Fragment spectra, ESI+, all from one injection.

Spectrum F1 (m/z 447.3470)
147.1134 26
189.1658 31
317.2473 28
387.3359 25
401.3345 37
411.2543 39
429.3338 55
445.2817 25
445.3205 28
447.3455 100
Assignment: Ion formula C28H47O4+; adduct and structure open. Some main peaks are unassigned, so the spectrum may be mixed. Elutes at 505 s.

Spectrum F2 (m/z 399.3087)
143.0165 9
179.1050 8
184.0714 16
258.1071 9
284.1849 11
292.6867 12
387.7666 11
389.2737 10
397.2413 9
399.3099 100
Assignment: Unassigned. Elutes at 505 s.

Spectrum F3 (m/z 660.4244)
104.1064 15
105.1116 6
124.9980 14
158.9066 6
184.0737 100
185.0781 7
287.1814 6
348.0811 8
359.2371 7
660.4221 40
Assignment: Best ion formula, uncertain: C34H63NO9P+. Likely class: Glycerophospholipids. Elutes at 506 s.
Peak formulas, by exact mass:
  104.1064 C5H14NO+
  184.0737 C5H15NO4P+
  359.2371 C26H31O+
  660.4221 precursor

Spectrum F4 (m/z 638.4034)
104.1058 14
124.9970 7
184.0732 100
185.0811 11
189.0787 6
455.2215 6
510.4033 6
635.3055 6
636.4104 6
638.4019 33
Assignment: Best ion formula, uncertain: C31H61NO10P+. Likely class: Glycerophospholipids. Elutes at 506 s.
Peak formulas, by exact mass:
  104.1058 C5H14NO+
  184.0732 C5H15NO4P+
  185.0811 C9H13O4+
  638.4019 precursor

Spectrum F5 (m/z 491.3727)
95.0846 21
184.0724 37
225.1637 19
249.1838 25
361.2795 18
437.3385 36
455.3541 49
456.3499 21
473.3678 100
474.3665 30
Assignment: Unknown. Elutes at 509 s.

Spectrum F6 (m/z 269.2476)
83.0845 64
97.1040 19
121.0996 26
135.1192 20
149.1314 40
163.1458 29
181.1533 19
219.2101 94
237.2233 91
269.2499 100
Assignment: No annotation. Elutes at 511 s.

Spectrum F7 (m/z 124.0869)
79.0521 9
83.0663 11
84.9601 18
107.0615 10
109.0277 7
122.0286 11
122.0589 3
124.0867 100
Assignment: C6H10N3+; most likely C6H9N3 as [M+H]+. No structure assigned. Elutes at 515 s.

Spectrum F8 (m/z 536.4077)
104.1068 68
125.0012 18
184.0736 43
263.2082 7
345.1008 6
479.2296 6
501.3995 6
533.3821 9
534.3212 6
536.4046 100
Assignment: Tentatively the lipid LPC O-20:1 (C28H58NO6P, [M+H]+). Elutes at 516 s.
Peak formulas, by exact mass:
  104.1068 C5H14NO+
  184.0736 C5H15NO4P+
  536.4046 precursor

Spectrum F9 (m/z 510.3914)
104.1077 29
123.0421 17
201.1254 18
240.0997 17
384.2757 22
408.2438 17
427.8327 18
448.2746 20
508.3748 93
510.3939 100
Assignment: C26H57NO6P+; most likely C26H56NO6P as [M+H]+. No structure assigned. Elutes at 517 s.

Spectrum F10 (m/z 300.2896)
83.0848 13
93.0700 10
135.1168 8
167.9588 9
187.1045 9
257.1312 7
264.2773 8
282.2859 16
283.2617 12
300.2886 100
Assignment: Ion formula C18H38NO2+; adduct and structure open. Elutes at 519 s.

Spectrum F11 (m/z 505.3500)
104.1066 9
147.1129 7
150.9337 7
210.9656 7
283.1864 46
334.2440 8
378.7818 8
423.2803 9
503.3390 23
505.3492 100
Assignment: Best ion formula, uncertain: C28H50NaO6+. This scan alone may not settle the call. Elutes at 521 s.

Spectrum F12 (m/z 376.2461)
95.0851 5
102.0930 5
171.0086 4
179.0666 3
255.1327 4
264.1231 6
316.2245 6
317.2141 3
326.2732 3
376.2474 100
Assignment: Best ion formula, uncertain: C20H35NNaO4+. Elutes at 521 s.

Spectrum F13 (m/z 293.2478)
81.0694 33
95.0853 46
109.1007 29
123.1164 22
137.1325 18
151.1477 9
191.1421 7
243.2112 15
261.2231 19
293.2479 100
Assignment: Tentatively the lipid FA 18:3 methyl ester (C19H32O2, [M+H]+). Elutes at 523 s.
Peak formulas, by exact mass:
  81.0694 C6H9+
  95.0853 C7H11+
  109.1007 C8H13+
  123.1164 C9H15+
  137.1325 C10H17+
  151.1477 C11H19+
  191.1421 C13H19O+
  243.2112 C18H27+ loss of CH6O2
  293.2479 precursor

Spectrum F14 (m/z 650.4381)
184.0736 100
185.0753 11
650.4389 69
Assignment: Ion formula C33H65NO9P+; adduct and structure open. Likely class: Glycerophospholipids. This scan alone may not settle the call. Elutes at 529 s.
Peak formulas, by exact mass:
  184.0736 C5H15NO4P+
  650.4389 precursor

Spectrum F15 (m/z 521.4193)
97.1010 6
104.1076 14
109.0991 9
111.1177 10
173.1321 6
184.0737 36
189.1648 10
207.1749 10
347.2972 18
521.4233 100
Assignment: Fragments with one fitting formula: 173.1321 C13H17+, 97.1010 C7H13+. Elutes at 531 s.

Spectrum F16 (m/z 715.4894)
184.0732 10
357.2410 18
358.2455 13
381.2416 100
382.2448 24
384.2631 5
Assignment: Ranked ion formulas (unconfirmed): C41H67N2O8+, score 0.16. Elutes at 532 s.

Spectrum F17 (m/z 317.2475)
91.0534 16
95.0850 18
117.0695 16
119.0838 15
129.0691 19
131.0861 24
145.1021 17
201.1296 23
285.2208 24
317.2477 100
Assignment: Ion formula C21H33O2+; adduct and structure open. This scan alone may not settle the call. Elutes at 533 s.

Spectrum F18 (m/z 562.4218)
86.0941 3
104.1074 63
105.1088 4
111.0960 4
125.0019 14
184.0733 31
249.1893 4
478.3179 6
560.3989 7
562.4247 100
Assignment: Best ion formula, uncertain: C30H61NO6P+. Likely class: Glycerophospholipids. Elutes at 534 s.
Peak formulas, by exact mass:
  104.1074 C5H14NO+
  184.0733 C5H15NO4P+
  562.4247 precursor

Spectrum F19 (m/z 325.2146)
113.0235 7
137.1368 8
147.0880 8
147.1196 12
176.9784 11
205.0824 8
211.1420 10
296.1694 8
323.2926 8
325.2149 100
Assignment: Ion formula C20H30NaO2+; adduct and structure open. Another ion of the same compound would help confirm this. Elutes at 537 s.

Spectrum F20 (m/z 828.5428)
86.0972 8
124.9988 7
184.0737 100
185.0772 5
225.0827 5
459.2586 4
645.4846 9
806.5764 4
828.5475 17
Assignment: C44H79NO11P+; most likely C44H78NO11P as [M+H]+. No structure assigned. This scan alone may not settle the call. Elutes at 537 s.
Peak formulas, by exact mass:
  86.0972 C5H12N+
  124.9988 C2H6O4P+
  184.0737 C5H15NO4P+
Structure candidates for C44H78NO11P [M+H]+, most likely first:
  CCCCCC=CCC1C(=CC2OC2CCCC(=O)OC(COC(=O)CCCCCCCCCCCCCCC)COP(=O)([O-])OCC[N+](C)(C)C)C(=O)CC1O: 30%
  CCCCCCC=CCCCCCCCC(=O)OCC(COP(=O)([O-])OCC[N+](C)(C)C)OC(=O)CCCC=CCC1C(O)CC(=O)C1C=CC(O)CCCCC: 3%
  CCCCCCC=CCCCCCCCC(=O)OC(COC(=O)CCCC=CCC1C(O)CC(=O)C1C=CC(O)CCCCC)COP(=O)([O-])OCC[N+](C)(C)C: 3%
  something else: 64%

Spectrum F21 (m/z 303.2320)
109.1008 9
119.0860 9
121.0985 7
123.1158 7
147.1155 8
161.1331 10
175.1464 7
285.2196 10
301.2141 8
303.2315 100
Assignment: Ion formula C20H31O2+; adduct and structure open. Elutes at 538 s.

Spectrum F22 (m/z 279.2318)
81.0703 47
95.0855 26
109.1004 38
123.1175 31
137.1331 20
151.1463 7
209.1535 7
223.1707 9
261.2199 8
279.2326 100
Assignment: Probably FA 18:3, C18H30O2, as [M+H]+. Elutes at 539 s.
Peak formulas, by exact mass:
  81.0703 C6H9+
  95.0855 C7H11+
  109.1004 C8H13+
  123.1175 C9H15+
  137.1331 C10H17+
  209.1535 C13H21O2+ loss of C5H10
  261.2199 C18H29O+ loss of H2O
  279.2326 precursor

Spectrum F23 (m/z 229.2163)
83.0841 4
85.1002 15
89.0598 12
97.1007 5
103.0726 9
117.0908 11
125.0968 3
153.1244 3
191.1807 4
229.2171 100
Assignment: Ion formula C14H29O2+; adduct and structure open. Likely class: Fatty Acyls. This scan alone may not settle the call. Elutes at 540 s.
Peak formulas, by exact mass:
  85.1002 C6H13+
  97.1007 C7H13+
  117.0908 C6H13O2+
  125.0968 C8H13O+
  229.2171 precursor

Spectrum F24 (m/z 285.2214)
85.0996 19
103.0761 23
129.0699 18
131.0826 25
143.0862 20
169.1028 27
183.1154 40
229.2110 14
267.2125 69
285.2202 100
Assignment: Best ion formula, uncertain: C20H29O+. Elutes at 540 s.

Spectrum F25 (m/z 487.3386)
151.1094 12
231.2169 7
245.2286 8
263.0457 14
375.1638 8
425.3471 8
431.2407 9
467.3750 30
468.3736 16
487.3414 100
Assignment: Best ion formula, uncertain: C28H48NaO5+. Another ion of the same compound would help confirm this. Elutes at 543 s.

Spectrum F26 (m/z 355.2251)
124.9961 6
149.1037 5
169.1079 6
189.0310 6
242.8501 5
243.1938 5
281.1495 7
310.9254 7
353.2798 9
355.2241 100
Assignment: Best ion formula, uncertain: C21H32NaO3+. This scan alone may not settle the call. Elutes at 543 s.

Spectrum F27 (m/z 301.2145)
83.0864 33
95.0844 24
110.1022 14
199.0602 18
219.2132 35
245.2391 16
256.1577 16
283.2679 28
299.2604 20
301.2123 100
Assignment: Ion formula C18H30NaO2+; adduct and structure open. Another ion of the same compound would help confirm this. Some main peaks are unassigned, so the spectrum may be mixed. Elutes at 543 s.

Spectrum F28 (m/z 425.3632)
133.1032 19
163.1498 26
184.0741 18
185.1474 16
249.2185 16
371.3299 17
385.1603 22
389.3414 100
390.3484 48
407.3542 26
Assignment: Ion formula C26H49O4+; adduct and structure open. Elutes at 544 s.

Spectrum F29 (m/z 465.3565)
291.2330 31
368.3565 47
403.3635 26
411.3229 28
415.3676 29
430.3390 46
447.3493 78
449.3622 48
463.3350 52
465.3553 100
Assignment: Ion formula C28H49O5+; adduct and structure open. This scan alone may not settle the call. Elutes at 544 s.

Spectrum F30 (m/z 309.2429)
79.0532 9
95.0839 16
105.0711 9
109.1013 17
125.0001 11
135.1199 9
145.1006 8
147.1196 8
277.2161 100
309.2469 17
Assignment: Best ion formula, uncertain: C19H33O3+. Elutes at 546 s.
Peak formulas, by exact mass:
  79.0532 C6H7+
  109.1013 C8H13+
  145.1006 C11H13+
  277.2161 C18H29O2+ loss of CH4O

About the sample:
Sample origin: Homo sapiens
MS platform: maXis 4G
Study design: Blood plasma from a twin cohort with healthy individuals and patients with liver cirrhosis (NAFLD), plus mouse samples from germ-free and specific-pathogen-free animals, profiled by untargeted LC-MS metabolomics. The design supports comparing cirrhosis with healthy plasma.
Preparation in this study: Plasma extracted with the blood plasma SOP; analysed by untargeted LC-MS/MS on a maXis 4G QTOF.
Material: blood plasma
Clinical group: healthy
Project: Nobel twin study blood plasma
